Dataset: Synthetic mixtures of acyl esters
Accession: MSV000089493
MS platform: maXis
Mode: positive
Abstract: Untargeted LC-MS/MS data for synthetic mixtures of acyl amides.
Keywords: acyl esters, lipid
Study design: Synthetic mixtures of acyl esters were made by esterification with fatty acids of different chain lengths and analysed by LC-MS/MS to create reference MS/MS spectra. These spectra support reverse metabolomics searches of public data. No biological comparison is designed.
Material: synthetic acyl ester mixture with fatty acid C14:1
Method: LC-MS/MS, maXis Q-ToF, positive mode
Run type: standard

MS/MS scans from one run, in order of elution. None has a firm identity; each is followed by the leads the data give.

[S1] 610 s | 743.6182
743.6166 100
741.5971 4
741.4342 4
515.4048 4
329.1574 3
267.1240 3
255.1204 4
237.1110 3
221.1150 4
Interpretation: Ion formula probably C45H84NaO6+. A better scan would help confirm this.
Annotated peaks: m/z 221.1150 C11H18NaO3+; m/z 237.1110 C13H17O4+; m/z 255.1204 C11H20NaO5+; m/z 515.4048 C31H56NaO4+; m/z 743.6166 C45H84NaO6+ precursor

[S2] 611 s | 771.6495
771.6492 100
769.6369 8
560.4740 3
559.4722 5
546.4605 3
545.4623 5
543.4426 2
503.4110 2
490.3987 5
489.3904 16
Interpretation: Ion formula probably C49H87O6+.

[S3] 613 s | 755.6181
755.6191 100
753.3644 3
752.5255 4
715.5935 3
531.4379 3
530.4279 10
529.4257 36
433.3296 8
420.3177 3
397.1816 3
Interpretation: C48H83O6+; most likely C48H82O6 as [M+H]+. No structure assigned.
Annotated peaks: m/z 433.3296 C27H45O4+; m/z 529.4257 C34H57O4+; m/z 531.4379 C34H59O4+; m/z 755.6191 C48H83O6+ precursor
